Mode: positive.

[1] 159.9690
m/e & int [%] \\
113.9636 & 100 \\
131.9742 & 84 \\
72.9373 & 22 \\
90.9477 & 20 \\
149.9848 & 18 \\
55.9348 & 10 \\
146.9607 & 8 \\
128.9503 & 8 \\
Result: Reads as inorganic or metal-containing ion. tR 8.1 min.

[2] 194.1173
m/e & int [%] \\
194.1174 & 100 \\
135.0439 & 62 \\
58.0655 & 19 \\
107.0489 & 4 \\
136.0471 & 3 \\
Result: C11H16NO2+; most likely C11H16NO2 as [M]+. No structure assigned. tR 8.1 min.
Peak assignments: 58.0655 C3H8N+; 107.0489 C7H7O+ (loss of C4H9NO); 135.0439 C8H7O2+ (loss of C3H9N); 194.1174 C11H16NO2+ precursor
Structure candidates for C11H16NO2 [M]+, most likely first: (4-carboxyphenyl)methyl-trimethylazanium, C[N+](C)(C)Cc1ccc(C(=O)O)cc1 56%; (3-carboxyphenyl)methyl-trimethylazanium, C[N+](C)(C)Cc1cccc(C(=O)O)c1 6%; not listed 38%

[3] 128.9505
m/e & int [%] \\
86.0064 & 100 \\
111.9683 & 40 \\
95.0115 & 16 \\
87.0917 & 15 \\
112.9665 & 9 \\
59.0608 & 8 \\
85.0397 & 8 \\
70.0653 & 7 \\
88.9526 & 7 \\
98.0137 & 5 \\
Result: Unassigned. tR 8.1 min.

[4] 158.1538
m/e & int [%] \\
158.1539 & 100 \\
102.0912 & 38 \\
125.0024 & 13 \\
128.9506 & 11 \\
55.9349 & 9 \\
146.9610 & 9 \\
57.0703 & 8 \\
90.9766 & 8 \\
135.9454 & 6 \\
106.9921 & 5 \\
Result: C9H20NO+; most likely C9H19NO as [M+H]+. No structure assigned. tR 8.2 min.

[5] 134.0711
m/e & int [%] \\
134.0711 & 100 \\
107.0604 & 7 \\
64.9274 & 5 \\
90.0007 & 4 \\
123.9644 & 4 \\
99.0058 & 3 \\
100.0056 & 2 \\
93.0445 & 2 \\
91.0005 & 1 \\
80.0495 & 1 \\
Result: C7H8N3+; most likely C7H7N3 as [M+H]+. No structure assigned. tR 8.2 min.

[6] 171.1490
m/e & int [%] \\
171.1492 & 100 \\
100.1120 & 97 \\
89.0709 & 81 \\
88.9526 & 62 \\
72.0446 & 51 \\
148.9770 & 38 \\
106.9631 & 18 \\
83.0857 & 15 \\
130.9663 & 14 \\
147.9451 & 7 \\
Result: C9H19N2O+; most likely C9H18N2O as [M+H]+. No structure assigned. tR 8.2 min.
Peak assignments: 72.0446 C3H6NO+ (loss of C6H13N); 83.0857 C6H11+ (loss of C3H8N2O); 89.0709 C3H9N2O+ (loss of C6H10); 100.1120 C6H14N+ (loss of C3H5NO); 171.1492 C9H19N2O+ precursor
Structure candidates for C9H18N2O [M+H]+, most likely first: 3-Cyclohexyl-1,1-dimethylurea, CN(C)C(=O)NC1CCCCC1 32%; 1-Cyclohexyl-3-ethylurea, CCNC(=O)NC1CCCCC1 4%; not listed 64%

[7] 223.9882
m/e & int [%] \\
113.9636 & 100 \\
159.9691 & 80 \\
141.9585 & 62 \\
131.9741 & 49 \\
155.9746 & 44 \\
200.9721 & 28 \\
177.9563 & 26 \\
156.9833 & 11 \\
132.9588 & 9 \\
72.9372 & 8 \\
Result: Reads as inorganic or metal-containing ion. tR 8.2 min.

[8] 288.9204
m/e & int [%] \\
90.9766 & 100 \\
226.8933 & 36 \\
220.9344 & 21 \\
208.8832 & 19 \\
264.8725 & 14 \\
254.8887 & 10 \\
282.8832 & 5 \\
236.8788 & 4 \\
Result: Reads as inorganic or metal-containing ion. tR 8.2 min.

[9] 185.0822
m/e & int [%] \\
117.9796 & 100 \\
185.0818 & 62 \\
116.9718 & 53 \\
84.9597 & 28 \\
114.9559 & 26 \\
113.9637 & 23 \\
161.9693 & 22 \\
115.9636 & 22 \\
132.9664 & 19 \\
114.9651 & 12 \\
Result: Reads as inorganic or metal-containing ion. tR 8.2 min.

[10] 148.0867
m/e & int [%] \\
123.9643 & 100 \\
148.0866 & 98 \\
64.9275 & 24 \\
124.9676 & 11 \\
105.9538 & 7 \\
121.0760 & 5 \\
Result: Best ion formula, uncertain: C8H10N3+. A better scan would help confirm this. Much of the strong signal is not assigned to this ion. tR 8.2 min.

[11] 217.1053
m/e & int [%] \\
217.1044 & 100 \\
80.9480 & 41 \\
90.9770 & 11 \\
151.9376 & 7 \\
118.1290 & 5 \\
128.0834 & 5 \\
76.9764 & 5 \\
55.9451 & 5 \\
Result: Reads as inorganic or metal-containing ion. tR 8.2 min.

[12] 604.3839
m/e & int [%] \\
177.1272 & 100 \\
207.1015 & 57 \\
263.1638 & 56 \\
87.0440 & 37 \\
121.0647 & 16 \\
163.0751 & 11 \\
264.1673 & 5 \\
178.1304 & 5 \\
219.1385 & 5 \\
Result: [M+NH4]+ of C34H50O8, probably Cc1cc(CCC(=O)OCCOCCOCCOC(=O)CCc2cc(C)c(O)c(C(C)(C)C)c2)cc(C(C)(C)C)c1O. tR 8.3 min.
Peak assignments: 87.0440 C4H7O2+; 121.0647 C8H9O+; 163.0751 C10H11O2+; 177.1272 C12H17O+ (*Cc1cc(C)c(O)c(C(C)(C)C)c1); 207.1015 C12H15O3+; 219.1385 C14H19O2+ (*C(=O)CCc1cc(C)c(O)c(C(C)(C)C)c1); 263.1638 C16H23O3+ (*CCOC(=O)CCc1cc(C)c(O)c(C(C)(C)C)c1)
Structure candidates for C34H50O8 [M+NH4]+, most likely first: Cc1cc(CCC(=O)OCCOCCOCCOC(=O)CCc2cc(C)c(O)c(C(C)(C)C)c2)cc(C(C)(C)C)c1O 85%; not listed 15%

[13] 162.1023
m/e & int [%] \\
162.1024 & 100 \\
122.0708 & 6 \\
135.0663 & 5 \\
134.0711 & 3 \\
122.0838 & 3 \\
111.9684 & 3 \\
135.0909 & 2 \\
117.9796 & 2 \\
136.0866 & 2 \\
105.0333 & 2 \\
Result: C9H12N3+; most likely C9H11N3 as [M+H]+. No structure assigned. tR 8.3 min.
Peak assignments: 122.0708 C6H8N3+ (loss of C3H4); 122.0838 C7H10N2+•; 134.0711 C7H8N3+ (loss of C2H4); 135.0909 C8H11N2+ (loss of HCN); 136.0866 C7H10N3+ (loss of C2H2); 162.1024 C9H12N3+ precursor
Structure candidates for C9H11N3 [M+H]+, most likely first: c1cc2c3c(n1)NCC3CCN2 14%; 7-methyl-5,6-dihydro-1,8-naphthyridin-2-amine, CC1=Nc2nc(N)ccc2CC1 9%; c1cc2c(cn1)NCC1(CC1)N2 4%; not listed 73%

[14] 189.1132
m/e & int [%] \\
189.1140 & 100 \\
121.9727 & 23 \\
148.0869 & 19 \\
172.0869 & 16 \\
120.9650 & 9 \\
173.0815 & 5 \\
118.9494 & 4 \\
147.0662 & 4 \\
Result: The ion is C10H13N4+. tR 8.3 min.
Peak assignments: 147.0662 C7H7N4+ (loss of C3H6); 148.0869 C8H10N3+ (loss of C2H3N); 172.0869 C10H10N3+ (loss of NH3); 173.0815 C9H9N4+ (loss of CH4); 189.1140 C10H13N4+ precursor

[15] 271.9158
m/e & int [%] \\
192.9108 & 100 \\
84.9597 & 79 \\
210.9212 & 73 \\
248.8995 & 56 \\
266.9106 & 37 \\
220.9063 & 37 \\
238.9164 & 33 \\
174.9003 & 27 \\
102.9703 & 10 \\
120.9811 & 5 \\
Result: Reads as inorganic or metal-containing ion. tR 8.3 min.

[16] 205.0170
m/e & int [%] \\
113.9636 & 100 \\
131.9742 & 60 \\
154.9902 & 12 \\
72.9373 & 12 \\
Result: Reads as inorganic or metal-containing ion. tR 8.3 min.

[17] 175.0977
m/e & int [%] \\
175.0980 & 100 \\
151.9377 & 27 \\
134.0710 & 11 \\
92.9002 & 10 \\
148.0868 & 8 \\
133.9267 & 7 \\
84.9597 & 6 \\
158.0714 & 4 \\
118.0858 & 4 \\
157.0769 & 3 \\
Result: The ion is C9H11N4+. A better scan would help confirm this. tR 8.3 min.

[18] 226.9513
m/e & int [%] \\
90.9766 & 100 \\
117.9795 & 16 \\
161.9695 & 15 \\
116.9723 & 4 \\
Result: Reads as inorganic or metal-containing ion. tR 8.3 min.

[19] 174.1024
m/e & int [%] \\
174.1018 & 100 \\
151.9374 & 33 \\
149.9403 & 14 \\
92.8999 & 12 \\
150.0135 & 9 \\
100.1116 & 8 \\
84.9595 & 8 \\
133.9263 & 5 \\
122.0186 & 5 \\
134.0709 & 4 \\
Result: Best ion formula, uncertain: C10H12N3+. This spectrum alone may not be enough to confirm it. tR 8.3 min.

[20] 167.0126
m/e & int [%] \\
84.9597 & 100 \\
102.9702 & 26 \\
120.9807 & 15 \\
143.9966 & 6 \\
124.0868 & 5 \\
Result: Reads as inorganic or metal-containing ion. tR 8.3 min.

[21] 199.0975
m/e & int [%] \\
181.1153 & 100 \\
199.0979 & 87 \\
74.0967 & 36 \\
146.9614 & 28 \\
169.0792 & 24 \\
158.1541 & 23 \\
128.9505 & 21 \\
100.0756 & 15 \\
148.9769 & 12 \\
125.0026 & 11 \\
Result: Unknown. tR 8.4 min.

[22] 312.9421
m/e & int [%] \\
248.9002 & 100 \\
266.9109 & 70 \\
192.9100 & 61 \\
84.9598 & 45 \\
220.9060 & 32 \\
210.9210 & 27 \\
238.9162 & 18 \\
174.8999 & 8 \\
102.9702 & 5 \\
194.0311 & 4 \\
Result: Reads as inorganic or metal-containing ion. tR 8.4 min.

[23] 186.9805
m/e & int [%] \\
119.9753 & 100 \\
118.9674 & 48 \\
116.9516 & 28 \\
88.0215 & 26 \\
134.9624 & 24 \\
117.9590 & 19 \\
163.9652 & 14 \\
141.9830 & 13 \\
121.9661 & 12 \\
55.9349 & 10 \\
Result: Reads as inorganic or metal-containing ion. tR 8.4 min.

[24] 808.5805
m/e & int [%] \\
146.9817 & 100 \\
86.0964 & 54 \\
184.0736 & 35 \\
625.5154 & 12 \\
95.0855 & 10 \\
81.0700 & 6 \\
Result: C44H84NNaO8P+; most likely C44H84NO8P as [M+Na]+. No structure assigned. tR 8.4 min.
Peak assignments: 81.0700 C6H9+; 86.0964 C5H12N+; 95.0855 C7H11+; 146.9817 C2H5NaO4P+

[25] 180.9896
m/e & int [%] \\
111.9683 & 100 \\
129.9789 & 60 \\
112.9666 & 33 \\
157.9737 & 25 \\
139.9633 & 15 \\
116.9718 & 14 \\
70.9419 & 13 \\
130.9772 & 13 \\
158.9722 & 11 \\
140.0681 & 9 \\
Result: Reads as inorganic or metal-containing ion. tR 8.4 min.

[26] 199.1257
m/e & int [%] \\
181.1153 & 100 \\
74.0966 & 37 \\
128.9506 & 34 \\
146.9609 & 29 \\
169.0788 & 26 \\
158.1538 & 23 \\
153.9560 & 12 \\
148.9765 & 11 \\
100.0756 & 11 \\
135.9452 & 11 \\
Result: Losses from the precursor: H2O to 181.1153. tR 8.4 min.

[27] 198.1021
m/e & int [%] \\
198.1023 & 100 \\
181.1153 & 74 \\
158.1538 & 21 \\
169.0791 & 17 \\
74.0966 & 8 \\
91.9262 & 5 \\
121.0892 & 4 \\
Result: Unknown. tR 8.4 min.

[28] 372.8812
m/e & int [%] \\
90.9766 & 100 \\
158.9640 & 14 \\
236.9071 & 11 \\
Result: Reads as inorganic or metal-containing ion. tR 8.4 min.

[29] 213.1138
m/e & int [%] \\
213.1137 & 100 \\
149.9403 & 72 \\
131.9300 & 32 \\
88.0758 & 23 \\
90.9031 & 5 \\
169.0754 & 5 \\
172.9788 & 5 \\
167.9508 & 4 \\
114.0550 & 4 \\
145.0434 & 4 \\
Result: Reads as inorganic or metal-containing ion. tR 8.5 min.

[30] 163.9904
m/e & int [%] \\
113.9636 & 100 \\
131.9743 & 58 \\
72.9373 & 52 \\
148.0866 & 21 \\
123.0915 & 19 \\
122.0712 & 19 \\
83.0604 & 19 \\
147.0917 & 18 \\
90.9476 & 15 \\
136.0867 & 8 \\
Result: Reads as inorganic or metal-containing ion. tR 8.5 min.

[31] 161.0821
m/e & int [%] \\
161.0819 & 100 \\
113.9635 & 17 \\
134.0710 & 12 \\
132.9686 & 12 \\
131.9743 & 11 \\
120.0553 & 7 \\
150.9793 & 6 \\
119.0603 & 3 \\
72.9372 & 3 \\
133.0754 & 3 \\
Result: The ion is C8H9N4+. tR 8.5 min.

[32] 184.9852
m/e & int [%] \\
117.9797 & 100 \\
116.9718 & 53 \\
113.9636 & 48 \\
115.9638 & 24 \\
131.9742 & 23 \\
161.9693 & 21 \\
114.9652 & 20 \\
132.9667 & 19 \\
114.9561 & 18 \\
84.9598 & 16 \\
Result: Reads as inorganic or metal-containing ion. tR 8.5 min.

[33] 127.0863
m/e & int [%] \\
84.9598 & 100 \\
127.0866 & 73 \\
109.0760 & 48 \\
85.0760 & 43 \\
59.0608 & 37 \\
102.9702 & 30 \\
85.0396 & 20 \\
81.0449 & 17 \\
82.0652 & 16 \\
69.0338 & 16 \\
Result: C6H11N2O+; most likely C6H10N2O as [M+H]+. No structure assigned. tR 8.5 min.
Peak assignments: 59.0608 C2H7N2+ (loss of C4H4O); 69.0338 C4H5O+ (loss of C2H6N2); 81.0449 C4H5N2+ (loss of C2H6O); 82.0652 C5H8N+ (loss of CH3NO); 85.0396 C3H5N2O+ (loss of C3H6); 85.0760 C4H9N2+ (loss of C2H2O); 109.0760 C6H9N2+ (loss of H2O); 127.0866 C6H11N2O+ precursor
Structure candidates for C6H10N2O [M+H]+, most likely first: 2,4-dimethyl-4,5-dihydro-1H-pyrimidin-6-one, CC1=NC(C)CC(=O)N1 28%; CC=CC(=O)NC(C)=N (in silico) 3%; not listed 69%

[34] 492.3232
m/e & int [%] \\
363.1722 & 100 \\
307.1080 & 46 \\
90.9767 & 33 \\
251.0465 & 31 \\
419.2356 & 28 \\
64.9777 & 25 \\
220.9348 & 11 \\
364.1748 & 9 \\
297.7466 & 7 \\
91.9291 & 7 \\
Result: Tentatively bis(2,4-ditert-butylphenyl) hydrogen phosphate, CC(C)(C)c1ccc(OP(=O)(O)Oc2ccc(C(C)(C)C)cc2C(C)(C)C)c(C(C)(C)C)c1 or a related isomer (C28H43O4P, [M+NH4]+). tR 8.5 min.
Peak assignments: 251.0465 C12H12O4P+; 307.1080 C16H20O4P+; 363.1722 C20H28O4P+; 419.2356 C24H36O4P+ (loss of C4H11N)
Structure candidates for C28H43O4P [M+NH4]+, most likely first: bis(2,4-ditert-butylphenyl) hydrogen phosphate, CC(C)(C)c1ccc(OP(=O)(O)Oc2ccc(C(C)(C)C)cc2C(C)(C)C)c(C(C)(C)C)c1 36%; bis(2,6-ditert-butylphenyl) hydrogen phosphate, CC(C)(C)c1cccc(C(C)(C)C)c1OP(=O)(O)Oc1c(C(C)(C)C)cccc1C(C)(C)C 4%; bis(3,5-ditert-butylphenyl) hydrogen phosphate, CC(C)(C)c1cc(OP(=O)(O)Oc2cc(C(C)(C)C)cc(C(C)(C)C)c2)cc(C(C)(C)C)c1 3%; not listed 57%

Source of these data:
MS platform: Q Exactive
Run type: blank
Method: Kinetex 2.6 um C18
Project: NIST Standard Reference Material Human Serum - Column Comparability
